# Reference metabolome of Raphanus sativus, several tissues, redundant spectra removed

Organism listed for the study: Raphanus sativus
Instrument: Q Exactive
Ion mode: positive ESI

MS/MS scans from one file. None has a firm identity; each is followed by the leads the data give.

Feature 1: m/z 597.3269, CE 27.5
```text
67.0550 [0.282] [C5H7+]
79.0551 [0.291] [C6H7+]
81.0706 [0.229] [C6H9+]
91.0549 [0.215] [C7H7+]
93.0704 [0.285] [C7H9+]
105.0704 [0.370] [C8H9+]
119.0859 [0.215] [C9H11+]
121.1014 [0.226] [C9H13+]
131.0860 [0.213] [C10H11+]
417.2632 [1.000]
```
The ion is C31H49O11+.

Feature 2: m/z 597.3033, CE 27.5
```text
55.0551 [0.134] [C4H7+]
57.0344 [0.104] [C3H5O+]
67.0551 [0.318] [C5H7+]
69.0707 [0.155] [C5H9+]
81.0706 [0.337] [C6H9+]
93.0704 [0.118] [C7H9+]
95.0860 [0.219] [C7H11+]
98.9847 [0.178] [H4O4P+]
109.1016 [0.099] [C8H13+]
337.2739 [1.000] [C21H37O3+]
```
Tentatively the lipid LPI 18:2 (C27H49O12P, [M+H]+).

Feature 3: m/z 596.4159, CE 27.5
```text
67.0551 [1.000] [C5H7+]
79.0550 [0.720] [C6H7+]
81.0706 [0.663] [C6H9+]
91.0548 [0.634] [C7H7+]
93.0705 [0.701] [C7H9+]
95.0861 [0.467] [C7H11+]
105.0703 [0.397] [C8H9+]
107.0858 [0.391] [C8H11+]
283.1542 [0.713] [C15H23O5+]
543.3678 [0.476] [C33H51O6+ (2 H2O + NH3 lost)]
```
Tentative composition C33H58NO8+.

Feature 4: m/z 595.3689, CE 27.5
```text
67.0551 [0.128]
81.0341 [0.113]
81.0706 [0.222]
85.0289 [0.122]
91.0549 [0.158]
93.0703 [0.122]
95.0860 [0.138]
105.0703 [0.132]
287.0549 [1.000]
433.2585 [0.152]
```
Fragments with one fitting formula: 105.0703 C8H9+, 95.0860 C7H11+, 93.0703 C7H9+, 91.0549 C7H7+, 85.0289 C4H5O2+, 81.0341 C5H5O+. No formula scored well. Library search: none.

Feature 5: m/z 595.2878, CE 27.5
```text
55.0552 [0.094] [C4H7+]
67.0551 [0.309] [C5H7+]
79.0549 [0.186] [C6H7+]
81.0706 [0.304] [C6H9+]
91.0549 [0.112] [C7H7+]
93.0705 [0.236] [C7H9+]
95.0861 [0.268] [C7H11+]
98.9846 [0.234] [H4O4P+]
107.0858 [0.108] [C8H11+]
335.2581 [1.000] [C21H35O3+]
```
Tentatively the lipid LPI 18:3 (C27H47O12P, [M+H]+).

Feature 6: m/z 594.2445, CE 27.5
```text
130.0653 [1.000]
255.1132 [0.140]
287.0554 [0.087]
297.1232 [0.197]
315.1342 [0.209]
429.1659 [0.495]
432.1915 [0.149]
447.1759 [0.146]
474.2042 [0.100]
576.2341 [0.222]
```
Precursor loses H2O to 576.2341, C6H10O5 to 432.1915. Fragments with one fitting formula: 130.0653 C9H8N+. Formula candidates: C28H42ClNNaO9+ 0.14. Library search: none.

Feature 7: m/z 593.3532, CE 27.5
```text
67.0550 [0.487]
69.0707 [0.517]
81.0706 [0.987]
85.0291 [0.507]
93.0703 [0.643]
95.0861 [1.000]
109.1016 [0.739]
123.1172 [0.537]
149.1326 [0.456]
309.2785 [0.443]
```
Fragments with one fitting formula: 149.1326 C11H17+, 123.1172 C9H15+, 109.1016 C8H13+, 95.0861 C7H11+, 93.0703 C7H9+, 85.0291 C4H5O2+. No formula scored well. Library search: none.

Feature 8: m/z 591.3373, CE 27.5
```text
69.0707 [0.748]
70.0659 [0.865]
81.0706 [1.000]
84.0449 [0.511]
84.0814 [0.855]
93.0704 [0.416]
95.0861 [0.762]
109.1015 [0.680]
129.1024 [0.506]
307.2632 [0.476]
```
Fragments with one fitting formula: 129.1024 C6H13N2O+, 109.1015 C8H13+, 95.0861 C7H11+, 93.0704 C7H9+, 84.0814 C5H10N+, 84.0449 C4H6NO+. No formula scored well. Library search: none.

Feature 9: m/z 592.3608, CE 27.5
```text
60.0816 [0.064] [C3H10N+]
71.0737 [0.034]
86.0971 [0.327] [C5H12N+]
98.9847 [0.033]
104.1075 [0.042] [C5H14NO+]
125.0001 [0.225] [C2H6O4P+]
184.0734 [1.000] [C5H15NO4P+]
574.3504 [0.061] [C29H53NO8P+ (H2O lost)]
```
Tentative composition C29H55NO9P+.

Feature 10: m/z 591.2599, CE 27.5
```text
415.1918 [0.048]
429.2068 [0.078] [C28H29O4+ (C7H6N4O lost)]
430.2150 [0.042]
444.2331 [0.073] [C32H30NO+ (C3H5N3O4 lost)]
445.2390 [0.036]
473.2349 [0.061] [C31H29N4O+ (C4H6O4 lost)]
487.2490 [0.226]
531.2395 [0.149] [C33H31N4O3+ (C2H4O2 lost)]
532.2450 [0.052]
591.2601 [1.000] [C35H35N4O5+ (precursor)]
```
Tentative composition C35H35N4O5+.
Chance of each structure for C35H34N4O5 [M+H]+: C=CC1=C(C)C2=NC1=CC1=NC(=Cc3[nH]c(c(=C(O)CC(=O)OC)c3C)=CC3=NC(=C2)C(C)=C3CCC(=O)O)C(C=C)=C1C 0.07; C=Cc1c(C)c2cc3nc(c4c5nc(cc6[nH]c(cc1[nH]2)c(C)c6CC)C(C)=C5C(=O)OC(=O)C4)C1(CC1CC(=O)O)C3C 0.05; not listed 0.88

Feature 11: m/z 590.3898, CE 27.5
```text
60.0453 [0.424] [C2H6NO+]
67.0551 [0.127] [C5H7+]
85.0291 [0.151] [C4H5O2+]
93.0704 [0.127] [C7H9+]
95.0497 [0.163] [C6H7O+]
138.0914 [0.366] [C8H12NO+]
156.1020 [0.212] [C8H14NO2+]
410.3266 [0.232] [C24H44NO4+ (C6H12O6 lost)]
428.3371 [1.000] [C24H46NO5+ (C6H10O5 lost)]
590.3900 [0.365] [C30H56NO10+ (precursor)]
```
Tentative composition C30H56NO10+.

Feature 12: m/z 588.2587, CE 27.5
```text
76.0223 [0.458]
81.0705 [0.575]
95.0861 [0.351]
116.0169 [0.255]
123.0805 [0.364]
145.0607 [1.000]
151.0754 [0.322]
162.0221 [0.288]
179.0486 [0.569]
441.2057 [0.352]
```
Fragments with one fitting formula: 145.0607 C5H9N2O3+, 123.0805 C8H11O+, 95.0861 C7H11+, 81.0705 C6H9+. No formula scored well. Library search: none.

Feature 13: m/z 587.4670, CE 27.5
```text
67.0551 [0.492] [C5H7+]
69.0707 [0.257] [C5H9+]
79.0550 [0.307] [C6H7+]
81.0706 [0.531] [C6H9+]
91.0548 [0.271] [C7H7+]
93.0705 [0.380] [C7H9+]
95.0861 [0.399] [C7H11+]
105.0703 [0.256] [C8H9+]
119.0859 [0.263] [C9H11+]
587.4672 [1.000] [C37H63O5+ (precursor)]
```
Tentative composition C37H63O5+.

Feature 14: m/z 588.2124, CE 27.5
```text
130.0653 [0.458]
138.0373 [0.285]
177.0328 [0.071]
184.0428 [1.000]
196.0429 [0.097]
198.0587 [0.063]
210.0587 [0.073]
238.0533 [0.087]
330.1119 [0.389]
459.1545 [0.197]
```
Fragments with one fitting formula: 130.0653 C9H8N+. No formula scored well. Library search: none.

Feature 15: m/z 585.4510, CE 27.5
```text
67.0551 [0.558] [C5H7+]
79.0549 [0.377] [C6H7+]
81.0706 [0.551] [C6H9+]
91.0548 [0.260] [C7H7+]
93.0705 [0.385] [C7H9+]
95.0861 [0.444] [C7H11+]
105.0703 [0.314] [C8H9+]
109.1015 [0.251] [C8H13+]
119.0858 [0.256] [C9H11+]
585.4516 [1.000] [C37H61O5+ (precursor)]
```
Tentative composition C37H61O5+.
